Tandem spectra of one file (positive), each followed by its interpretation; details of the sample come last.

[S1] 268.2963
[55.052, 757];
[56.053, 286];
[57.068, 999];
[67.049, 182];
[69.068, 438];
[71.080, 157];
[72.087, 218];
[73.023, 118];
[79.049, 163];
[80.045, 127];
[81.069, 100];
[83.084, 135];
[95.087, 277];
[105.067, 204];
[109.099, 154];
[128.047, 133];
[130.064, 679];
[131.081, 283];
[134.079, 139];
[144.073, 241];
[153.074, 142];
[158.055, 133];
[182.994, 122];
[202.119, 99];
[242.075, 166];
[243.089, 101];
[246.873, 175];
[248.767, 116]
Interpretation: No confident formula. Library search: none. Retention time: 3.6 min.

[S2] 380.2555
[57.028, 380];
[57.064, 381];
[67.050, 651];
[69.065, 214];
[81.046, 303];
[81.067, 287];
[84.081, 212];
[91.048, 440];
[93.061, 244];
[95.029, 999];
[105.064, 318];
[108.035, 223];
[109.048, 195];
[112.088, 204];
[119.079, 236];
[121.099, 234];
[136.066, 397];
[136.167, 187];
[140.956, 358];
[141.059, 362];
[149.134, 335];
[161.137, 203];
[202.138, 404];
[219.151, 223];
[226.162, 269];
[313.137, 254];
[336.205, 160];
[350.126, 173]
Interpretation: Fragments with one fitting formula: 149.134 C11H17+, 84.081 C5H10N+. Often a marker: 84.081 (lysine or pipecolate immonium); isomers are possible. No confident formula. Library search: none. Retention time: 3.6 min.

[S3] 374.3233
[55.054, 529] C4H7+;
[57.069, 999] C4H9+;
[58.070, 158];
[61.025, 71];
[62.980, 100];
[69.069, 772] C5H9+;
[70.073, 139];
[71.085, 354] C5H11+;
[81.067, 130];
[83.084, 403] C6H11+;
[84.089, 122];
[85.100, 85] C6H13+;
[86.095, 114] C5H12N+;
[88.039, 84] C3H6NO2+;
[89.037, 83] C7H5+;
[93.071, 52];
[95.086, 358] C7H11+;
[96.038, 88];
[96.089, 80];
[97.099, 193];
[105.063, 104];
[111.115, 192] C8H15+;
[139.115, 130];
[147.115, 120];
[174.053, 51];
[268.294, 115];
[304.258, 53];
[316.244, 131]
Interpretation: Ion formula probably C21H44NO4+. (p = 0.59). Retention time: 3.6 min.

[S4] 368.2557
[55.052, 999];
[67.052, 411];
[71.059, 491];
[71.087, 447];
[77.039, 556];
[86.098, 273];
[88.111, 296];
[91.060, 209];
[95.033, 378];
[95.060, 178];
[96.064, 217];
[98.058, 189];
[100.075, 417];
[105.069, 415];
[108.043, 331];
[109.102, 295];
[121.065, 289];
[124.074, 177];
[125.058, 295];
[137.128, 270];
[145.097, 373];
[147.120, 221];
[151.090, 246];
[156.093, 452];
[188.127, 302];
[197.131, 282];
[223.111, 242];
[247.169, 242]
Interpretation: Fragments with one fitting formula: 109.102 C8H13+, 88.111 C5H14N+, 86.098 C5H12N+, 77.039 C6H5+, 71.059 C3H7N2+. Often a marker: 86.098 (leucine or isoleucine immonium); isomers are possible. No confident formula. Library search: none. Retention time: 3.6 min.

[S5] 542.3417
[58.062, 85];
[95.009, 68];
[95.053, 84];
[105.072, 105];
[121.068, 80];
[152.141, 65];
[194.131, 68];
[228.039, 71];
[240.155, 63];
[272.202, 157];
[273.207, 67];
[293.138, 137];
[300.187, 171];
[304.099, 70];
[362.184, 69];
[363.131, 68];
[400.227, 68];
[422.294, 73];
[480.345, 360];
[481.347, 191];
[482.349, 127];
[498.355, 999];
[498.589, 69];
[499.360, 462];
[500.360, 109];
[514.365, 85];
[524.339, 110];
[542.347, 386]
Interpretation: Precursor loses CO2 to 498.355. No confident formula. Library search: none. Retention time: 3.7 min.

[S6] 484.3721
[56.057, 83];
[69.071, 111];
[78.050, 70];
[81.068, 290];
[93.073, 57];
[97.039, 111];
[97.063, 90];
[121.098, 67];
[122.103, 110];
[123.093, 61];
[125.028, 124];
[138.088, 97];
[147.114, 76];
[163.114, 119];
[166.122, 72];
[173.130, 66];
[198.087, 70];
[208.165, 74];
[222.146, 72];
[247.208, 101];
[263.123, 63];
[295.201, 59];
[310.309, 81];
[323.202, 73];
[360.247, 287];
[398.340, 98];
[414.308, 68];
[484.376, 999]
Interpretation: Fragments with one fitting formula: 123.093 C7H11N2+, 69.071 C5H9+. No confident formula. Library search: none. Retention time: 3.7 min.

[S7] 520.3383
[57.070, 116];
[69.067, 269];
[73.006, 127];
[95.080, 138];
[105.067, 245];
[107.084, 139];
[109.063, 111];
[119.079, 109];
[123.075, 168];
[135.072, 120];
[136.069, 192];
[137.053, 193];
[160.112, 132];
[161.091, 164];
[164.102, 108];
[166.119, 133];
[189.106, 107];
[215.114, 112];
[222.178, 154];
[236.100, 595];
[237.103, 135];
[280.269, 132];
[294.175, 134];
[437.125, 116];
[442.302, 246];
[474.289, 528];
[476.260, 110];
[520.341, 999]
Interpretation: Fragments with one fitting formula: 160.112 C11H14N+, 57.070 C4H9+. No confident formula. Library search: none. Retention time: 3.7 min.

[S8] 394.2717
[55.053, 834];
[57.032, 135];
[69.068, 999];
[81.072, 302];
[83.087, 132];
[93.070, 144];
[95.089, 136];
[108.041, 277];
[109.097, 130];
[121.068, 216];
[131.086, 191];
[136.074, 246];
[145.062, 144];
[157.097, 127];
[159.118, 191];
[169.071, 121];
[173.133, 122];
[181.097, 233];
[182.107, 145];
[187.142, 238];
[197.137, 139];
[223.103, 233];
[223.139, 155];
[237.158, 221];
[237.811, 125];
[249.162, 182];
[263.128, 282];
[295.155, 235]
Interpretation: Fragments with one fitting formula: 131.086 C10H11+, 93.070 C7H9+, 83.087 C6H11+, 57.032 C3H5O+, 55.053 C4H7+. No confident formula. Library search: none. Retention time: 3.8 min.

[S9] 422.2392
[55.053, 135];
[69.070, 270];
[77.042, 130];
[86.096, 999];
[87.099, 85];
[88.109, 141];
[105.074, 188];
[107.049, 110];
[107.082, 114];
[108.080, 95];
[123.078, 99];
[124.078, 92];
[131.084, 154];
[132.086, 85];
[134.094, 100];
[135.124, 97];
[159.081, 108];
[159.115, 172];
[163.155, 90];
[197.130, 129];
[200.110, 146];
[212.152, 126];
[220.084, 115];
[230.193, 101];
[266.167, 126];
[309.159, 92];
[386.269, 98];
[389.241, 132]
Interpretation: Fragments with one fitting formula: 163.155 C6H19N4O+, 86.096 C5H12N+, 69.070 C5H9+, 55.053 C4H7+. Often a marker: 86.096 (leucine or isoleucine immonium); isomers are possible. No confident formula. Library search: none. Retention time: 3.9 min.

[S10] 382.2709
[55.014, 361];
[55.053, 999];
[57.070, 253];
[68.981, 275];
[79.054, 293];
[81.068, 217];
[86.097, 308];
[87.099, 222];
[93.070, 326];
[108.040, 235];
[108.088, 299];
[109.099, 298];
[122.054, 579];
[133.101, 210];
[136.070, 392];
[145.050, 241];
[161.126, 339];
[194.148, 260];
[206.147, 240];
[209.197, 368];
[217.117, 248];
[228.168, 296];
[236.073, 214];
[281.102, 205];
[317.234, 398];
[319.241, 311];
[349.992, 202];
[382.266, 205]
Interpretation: Fragments with one fitting formula: 93.070 C7H9+, 86.097 C5H12N+, 57.070 C4H9+, 55.053 C4H7+. Often a marker: 86.097 (leucine or isoleucine immonium); isomers are possible. No confident formula. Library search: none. Retention time: 3.9 min.

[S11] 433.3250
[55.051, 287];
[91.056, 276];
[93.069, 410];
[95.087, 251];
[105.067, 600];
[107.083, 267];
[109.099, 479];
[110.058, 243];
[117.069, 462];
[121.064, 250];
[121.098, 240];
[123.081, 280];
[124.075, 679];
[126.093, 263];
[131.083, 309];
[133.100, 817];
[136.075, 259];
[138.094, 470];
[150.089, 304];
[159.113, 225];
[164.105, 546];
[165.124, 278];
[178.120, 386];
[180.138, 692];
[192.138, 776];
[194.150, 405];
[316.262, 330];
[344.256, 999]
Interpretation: Tentative formulas, best first: C22H45N2O6+ (score 0.13, explains 72%). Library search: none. Retention time: 3.9 min.

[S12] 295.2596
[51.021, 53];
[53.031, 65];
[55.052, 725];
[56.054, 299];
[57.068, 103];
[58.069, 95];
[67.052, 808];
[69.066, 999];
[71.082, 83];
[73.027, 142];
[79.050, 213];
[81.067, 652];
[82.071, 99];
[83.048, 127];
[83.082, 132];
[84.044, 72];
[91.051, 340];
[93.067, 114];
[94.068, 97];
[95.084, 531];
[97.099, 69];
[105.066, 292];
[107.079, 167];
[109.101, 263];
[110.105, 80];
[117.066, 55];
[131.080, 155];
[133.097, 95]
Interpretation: Composition C19H35O2+; not identified further. This scan alone may not settle the call. Much of the strong signal is not assigned to this ion. Retention time: 3.9 min.

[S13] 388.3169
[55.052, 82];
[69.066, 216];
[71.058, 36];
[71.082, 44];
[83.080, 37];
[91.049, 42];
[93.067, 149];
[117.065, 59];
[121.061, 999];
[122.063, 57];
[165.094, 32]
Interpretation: Ion formula probably C25H42NO2+. Much of the strong signal is not assigned to this ion. Retention time: 3.9 min.

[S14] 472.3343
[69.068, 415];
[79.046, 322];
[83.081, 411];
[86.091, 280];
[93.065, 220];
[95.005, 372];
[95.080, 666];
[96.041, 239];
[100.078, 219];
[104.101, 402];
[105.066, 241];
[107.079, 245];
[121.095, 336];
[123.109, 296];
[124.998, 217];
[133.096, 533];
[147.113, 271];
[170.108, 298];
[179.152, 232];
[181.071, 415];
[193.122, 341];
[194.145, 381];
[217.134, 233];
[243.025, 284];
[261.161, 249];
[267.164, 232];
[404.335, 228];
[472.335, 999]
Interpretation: Fragments with one fitting formula: 133.096 C5H13N2O2+. No confident formula. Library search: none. Retention time: 4.0 min.

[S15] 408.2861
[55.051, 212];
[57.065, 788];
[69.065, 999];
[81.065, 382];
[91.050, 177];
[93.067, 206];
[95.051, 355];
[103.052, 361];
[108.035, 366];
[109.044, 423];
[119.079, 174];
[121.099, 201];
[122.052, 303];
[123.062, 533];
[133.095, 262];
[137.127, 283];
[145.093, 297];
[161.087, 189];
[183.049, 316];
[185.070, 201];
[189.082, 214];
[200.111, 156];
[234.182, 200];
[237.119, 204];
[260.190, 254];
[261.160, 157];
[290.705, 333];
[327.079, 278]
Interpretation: No confident formula. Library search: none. Retention time: 4.0 min.

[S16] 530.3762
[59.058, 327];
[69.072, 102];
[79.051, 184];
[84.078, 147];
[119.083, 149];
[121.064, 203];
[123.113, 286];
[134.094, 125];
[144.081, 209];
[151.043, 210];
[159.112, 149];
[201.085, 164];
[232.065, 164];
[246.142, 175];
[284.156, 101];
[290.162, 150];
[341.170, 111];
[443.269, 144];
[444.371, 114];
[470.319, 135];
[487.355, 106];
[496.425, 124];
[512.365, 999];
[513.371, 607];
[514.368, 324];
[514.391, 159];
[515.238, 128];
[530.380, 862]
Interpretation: Precursor loses H2O to 512.365. Fragments with one fitting formula: 144.081 C10H10N+. No confident formula. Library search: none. Retention time: 4.0 min.

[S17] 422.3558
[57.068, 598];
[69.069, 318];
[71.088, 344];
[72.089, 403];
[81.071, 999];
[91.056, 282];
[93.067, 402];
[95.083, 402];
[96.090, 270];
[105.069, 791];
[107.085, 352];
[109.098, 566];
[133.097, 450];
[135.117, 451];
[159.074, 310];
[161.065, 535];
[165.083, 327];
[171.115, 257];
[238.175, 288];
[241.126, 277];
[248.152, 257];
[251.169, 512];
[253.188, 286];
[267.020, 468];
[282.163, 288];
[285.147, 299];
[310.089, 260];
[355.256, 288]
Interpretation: Fragments with one fitting formula: 135.117 C10H15+, 81.071 C6H9+, 69.069 C5H9+. No confident formula. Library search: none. Retention time: 4.1 min.

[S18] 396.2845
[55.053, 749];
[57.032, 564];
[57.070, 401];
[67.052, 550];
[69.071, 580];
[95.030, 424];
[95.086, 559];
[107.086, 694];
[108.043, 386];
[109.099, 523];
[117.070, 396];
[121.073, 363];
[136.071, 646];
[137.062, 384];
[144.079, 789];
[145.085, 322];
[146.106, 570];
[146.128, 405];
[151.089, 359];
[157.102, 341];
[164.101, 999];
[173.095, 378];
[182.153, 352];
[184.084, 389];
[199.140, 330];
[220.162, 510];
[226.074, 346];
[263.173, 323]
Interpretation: Fragments with one fitting formula: 146.128 C6H16N3O+, 117.070 C9H9+, 107.086 C8H11+, 95.086 C7H11+, 69.071 C5H9+, 57.070 C4H9+, 55.053 C4H7+. Tentative formulas, best first: C21H38N3O4+ (score 0.19, explains 76%). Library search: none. Retention time: 4.1 min.

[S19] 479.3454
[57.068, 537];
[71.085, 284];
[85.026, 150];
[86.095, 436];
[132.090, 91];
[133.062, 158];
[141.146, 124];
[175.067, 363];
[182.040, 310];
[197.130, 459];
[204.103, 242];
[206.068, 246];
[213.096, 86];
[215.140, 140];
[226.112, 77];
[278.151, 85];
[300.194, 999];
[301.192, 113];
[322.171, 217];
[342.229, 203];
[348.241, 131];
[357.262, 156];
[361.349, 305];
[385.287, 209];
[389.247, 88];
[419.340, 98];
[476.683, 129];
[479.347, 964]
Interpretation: Fragments with one fitting formula: 71.085 C5H11+, 57.068 C4H9+. No confident formula. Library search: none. Retention time: 4.1 min.

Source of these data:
Organism listed for the study: Marine sponges, algae and tunicates
Study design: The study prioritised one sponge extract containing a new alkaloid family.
Material: marine sponge n-BuOH extract
Extract: n-BuOH partition of EtOH extract
Method: UPLC-QTOF MS/MS, Agilent 6545
Title: Marine Specimens Lab
